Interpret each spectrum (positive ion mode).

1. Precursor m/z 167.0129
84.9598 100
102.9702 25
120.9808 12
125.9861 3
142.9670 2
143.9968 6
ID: Reads as inorganic or metal-containing ion. RT 4.1 min.

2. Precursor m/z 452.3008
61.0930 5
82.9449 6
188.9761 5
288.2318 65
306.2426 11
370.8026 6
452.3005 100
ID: Tentative composition C25H42NO6+. RT 4.1 min.
Annotated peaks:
- 288.2318 = C19H30NO+
- 306.2426 = C19H32NO2+
- 452.3005 = C25H42NO6+ (precursor)

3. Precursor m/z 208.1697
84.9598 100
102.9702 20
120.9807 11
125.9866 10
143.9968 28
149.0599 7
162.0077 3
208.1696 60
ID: Tentative composition C13H22NO+. This scan alone may not settle the call. Some main peaks are unassigned, so the spectrum may be mixed. RT 4.1 min.

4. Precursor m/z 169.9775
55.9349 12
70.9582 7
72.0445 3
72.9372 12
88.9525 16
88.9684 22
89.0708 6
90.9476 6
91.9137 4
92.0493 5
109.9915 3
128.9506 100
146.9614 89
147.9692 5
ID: Reads as inorganic or metal-containing ion. RT 4.2 min.

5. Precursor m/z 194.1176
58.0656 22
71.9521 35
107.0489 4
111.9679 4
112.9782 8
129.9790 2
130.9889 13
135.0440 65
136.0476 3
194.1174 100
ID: Ion C11H16NO2+, likely [M]+ of C11H16NO2; structure open. RT 4.2 min.
Ranked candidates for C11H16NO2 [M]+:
- (4-carboxyphenyl)methyl-trimethylazanium, C[N+](C)(C)Cc1ccc(C(=O)O)cc1, p=0.48
- (3-carboxyphenyl)methyl-trimethylazanium, C[N+](C)(C)Cc1cccc(C(=O)O)c1, p=0.03
- none of these, p=0.49
Annotated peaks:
- 58.0656 = C3H8N+
- 107.0489 = C7H7O+ loss of C4H9NO
- 135.0440 = C8H7O2+ loss of C3H9N
- 194.1174 = C11H16NO2+ (precursor)

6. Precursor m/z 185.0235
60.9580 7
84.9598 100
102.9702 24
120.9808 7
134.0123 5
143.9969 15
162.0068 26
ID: Reads as calcium adduct ion (CaC5H9N2O3+). RT 4.2 min.

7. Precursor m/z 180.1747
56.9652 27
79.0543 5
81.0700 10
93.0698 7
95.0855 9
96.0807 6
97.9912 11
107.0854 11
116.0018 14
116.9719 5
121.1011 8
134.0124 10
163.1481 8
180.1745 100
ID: The ion is C12H22N+. Possibly formed in the source. RT 4.3 min.
Annotated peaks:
- 79.0543 = C6H7+
- 81.0700 = C6H9+ loss of C6H13N
- 93.0698 = C7H9+ loss of C5H13N
- 95.0855 = C7H11+ loss of C5H11N
- 96.0807 = C6H10N+ loss of C6H12
- 107.0854 = C8H11+ loss of C4H11N
- 121.1011 = C9H13+ loss of C3H9N
- 163.1481 = C12H19+ loss of NH3
- 180.1745 = C12H22N+ (precursor)

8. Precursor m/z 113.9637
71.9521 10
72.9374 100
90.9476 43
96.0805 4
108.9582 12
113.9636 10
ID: Reads as iron adduct ion (FeC2H4NO+). RT 4.3 min.

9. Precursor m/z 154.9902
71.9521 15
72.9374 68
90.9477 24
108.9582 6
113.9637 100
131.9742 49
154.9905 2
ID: Reads as inorganic or metal-containing ion. RT 4.4 min.

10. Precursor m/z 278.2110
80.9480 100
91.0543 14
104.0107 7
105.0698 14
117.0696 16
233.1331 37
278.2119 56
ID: Tentative composition C17H28NO2+. This scan alone may not settle the call. RT 4.4 min.

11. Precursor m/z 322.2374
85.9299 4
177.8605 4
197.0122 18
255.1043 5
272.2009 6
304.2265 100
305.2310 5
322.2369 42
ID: The ion is C19H32NO3+. This scan alone may not settle the call. RT 4.4 min.
Ranked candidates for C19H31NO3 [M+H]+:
- CCCCCCCCC1CCC(O)c2[nH]c(C)c(OC)c(=O)c21, p=0.14
- CCCCCCCCC1CCCc2[nH]c(CO)c(OC)c(=O)c21, p=0.04
- none of these, p=0.82
Annotated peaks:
- 272.2009 = C18H26NO+ loss of CH6O2
- 304.2265 = C19H30NO2+ loss of H2O
- 322.2369 = C19H32NO3+ (precursor)

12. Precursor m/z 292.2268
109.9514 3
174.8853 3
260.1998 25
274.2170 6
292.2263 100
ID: Ion C18H30NO2+, likely [M+H]+ of C18H29NO2; structure open. RT 4.5 min.
Ranked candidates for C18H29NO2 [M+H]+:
- COCCC1(CO)CCCN(CCCc2ccccc2)C1, p=0.37
- COCCCC1(CO)CCCN(CCc2ccccc2)C1, p=0.11
- none of these, p=0.52
Annotated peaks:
- 260.1998 = C17H26NO+ loss of CH4O
- 274.2170 = C18H28NO+ loss of H2O
- 292.2263 = C18H30NO2+ (precursor)

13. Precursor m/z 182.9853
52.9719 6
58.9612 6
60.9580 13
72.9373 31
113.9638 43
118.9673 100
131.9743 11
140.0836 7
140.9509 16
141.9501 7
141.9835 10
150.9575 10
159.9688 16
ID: Reads as inorganic or metal-containing ion. RT 4.5 min.

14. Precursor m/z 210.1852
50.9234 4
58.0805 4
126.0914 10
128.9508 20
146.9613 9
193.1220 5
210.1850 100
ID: Reads as inorganic or metal-containing ion. RT 4.5 min.

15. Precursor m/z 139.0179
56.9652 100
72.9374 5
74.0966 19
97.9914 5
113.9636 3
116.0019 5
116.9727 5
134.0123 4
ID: Reads as inorganic or metal-containing ion. RT 4.6 min.

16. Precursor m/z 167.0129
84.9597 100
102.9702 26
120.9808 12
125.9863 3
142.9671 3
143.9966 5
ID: Reads as inorganic or metal-containing ion. RT 4.6 min.

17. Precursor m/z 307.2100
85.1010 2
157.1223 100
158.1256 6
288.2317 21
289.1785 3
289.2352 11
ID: [M+H]+ of C15H30O6, probably 2-[2-[2-(2-hydroxyethoxy)ethoxy]ethoxy]ethyl heptanoate, CCCCCCC(=O)OCCOCCOCCOCCO. RT 4.7 min.
Ranked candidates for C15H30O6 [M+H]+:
- 2-[2-[2-(2-hydroxyethoxy)ethoxy]ethoxy]ethyl heptanoate, CCCCCCC(=O)OCCOCCOCCOCCO, p=0.73
- none of these, p=0.27
Annotated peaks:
- 157.1223 = C9H17O2+ (*CCOC(=O)CCCCCC)

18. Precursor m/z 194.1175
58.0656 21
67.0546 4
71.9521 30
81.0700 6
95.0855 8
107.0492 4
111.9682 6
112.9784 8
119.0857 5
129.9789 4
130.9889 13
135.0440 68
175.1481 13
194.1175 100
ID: Ion C11H16NO2+, likely [M]+ of C11H16NO2; structure open. RT 4.7 min.
Ranked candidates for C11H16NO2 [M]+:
- (4-carboxyphenyl)methyl-trimethylazanium, C[N+](C)(C)Cc1ccc(C(=O)O)cc1, p=0.48
- (3-carboxyphenyl)methyl-trimethylazanium, C[N+](C)(C)Cc1cccc(C(=O)O)c1, p=0.03
- none of these, p=0.49
Annotated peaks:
- 58.0656 = C3H8N+
- 67.0546 = C5H7+
- 81.0700 = C6H9+
- 95.0855 = C7H11+ loss of C4H5NO2
- 107.0492 = C7H7O+ loss of C4H9NO
- 119.0857 = C9H11+ loss of C2H5NO2
- 135.0440 = C8H7O2+ loss of C3H9N
- 194.1175 = C11H16NO2+ (precursor)

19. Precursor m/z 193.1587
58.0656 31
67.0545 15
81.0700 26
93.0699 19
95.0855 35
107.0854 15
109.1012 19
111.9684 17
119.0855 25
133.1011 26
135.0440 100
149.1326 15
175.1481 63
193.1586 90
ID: Ion C13H21O+, likely [M+H]+ of C13H20O; structure open. RT 4.7 min.
Annotated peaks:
- 67.0545 = C5H7+
- 81.0700 = C6H9+
- 93.0699 = C7H9+
- 95.0855 = C7H11+ loss of C6H10O
- 107.0854 = C8H11+ loss of C5H10O
- 109.1012 = C8H13+ loss of C5H8O
- 119.0855 = C9H11+ loss of C4H10O
- 133.1011 = C10H13+ loss of C3H8O
- 149.1326 = C11H17+ loss of C2H4O
- 175.1481 = C13H19+ loss of H2O
- 193.1586 = C13H21O+ (precursor)

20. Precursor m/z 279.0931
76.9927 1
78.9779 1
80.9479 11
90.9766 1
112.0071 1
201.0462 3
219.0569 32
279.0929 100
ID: Tentative composition C18H16OP+. RT 4.7 min.

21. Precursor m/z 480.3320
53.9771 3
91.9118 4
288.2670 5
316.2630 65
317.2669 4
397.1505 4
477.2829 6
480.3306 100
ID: Tentative composition C27H46NO6+. RT 4.7 min.
Annotated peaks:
- 288.2670 = C20H34N+
- 316.2630 = C21H34NO+
- 480.3306 = C27H46NO6+ (precursor)

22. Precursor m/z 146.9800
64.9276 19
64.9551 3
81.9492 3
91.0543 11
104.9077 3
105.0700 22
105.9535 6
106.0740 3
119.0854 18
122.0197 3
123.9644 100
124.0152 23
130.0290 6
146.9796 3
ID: Reads as inorganic or metal-containing ion. This scan alone may not settle the call. RT 4.8 min.

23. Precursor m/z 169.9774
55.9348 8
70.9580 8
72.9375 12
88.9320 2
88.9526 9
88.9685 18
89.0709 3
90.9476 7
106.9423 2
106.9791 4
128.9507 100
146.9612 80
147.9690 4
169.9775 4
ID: Reads as inorganic or metal-containing ion. RT 4.8 min.

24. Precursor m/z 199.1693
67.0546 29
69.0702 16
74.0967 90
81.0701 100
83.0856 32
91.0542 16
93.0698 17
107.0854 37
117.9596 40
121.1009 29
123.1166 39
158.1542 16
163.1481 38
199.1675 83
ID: Neutral losses: 2 H2O to 163.1481. Small ions: 158.1542 C9H20NO+, 123.1166 C9H15+, 83.0856 C6H11+, 81.0701 C6H9+, 69.0702 C5H9+, 67.0546 C5H7+. RT 4.9 min.

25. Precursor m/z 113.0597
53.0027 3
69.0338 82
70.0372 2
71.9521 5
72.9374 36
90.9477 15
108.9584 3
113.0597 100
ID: Tentatively (Hydroxyethyl)methacrylate, C=C(C)C(=O)OCCO (C6H10O3, [M+H-H2O]+). RT 4.9 min.
Ranked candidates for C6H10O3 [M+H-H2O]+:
- (Hydroxyethyl)methacrylate, C=C(C)C(=O)OCCO, p=0.70
- none of these, p=0.30
Annotated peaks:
- 69.0338 = C4H5O+ loss of C2H4O
- 113.0597 = C6H9O2+ (precursor)

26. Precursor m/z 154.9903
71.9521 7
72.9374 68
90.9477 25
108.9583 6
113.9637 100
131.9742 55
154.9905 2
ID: Reads as inorganic or metal-containing ion. RT 4.9 min.

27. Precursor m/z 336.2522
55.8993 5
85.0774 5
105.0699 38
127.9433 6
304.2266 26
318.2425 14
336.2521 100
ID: Tentative composition C20H34NO3+. This scan alone may not settle the call. RT 5.0 min.
Annotated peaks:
- 105.0699 = C8H9+
- 304.2266 = C19H30NO2+ loss of CH4O
- 318.2425 = C20H32NO2+ loss of H2O
- 336.2521 = C20H34NO3+ (precursor)

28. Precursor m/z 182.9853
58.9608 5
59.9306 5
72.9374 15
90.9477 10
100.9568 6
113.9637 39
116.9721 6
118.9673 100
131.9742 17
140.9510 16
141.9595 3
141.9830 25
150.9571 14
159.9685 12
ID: Reads as inorganic or metal-containing ion. RT 5.0 min.

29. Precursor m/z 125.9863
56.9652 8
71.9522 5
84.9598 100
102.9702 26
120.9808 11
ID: Reads as calcium adduct ion (CaC3H4NO2+). RT 5.0 min.

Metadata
Instrument: Q Exactive
Method: C18 positive mode Q Exactive
Run type: blank
Project: ONR Primary - Human-Plasma
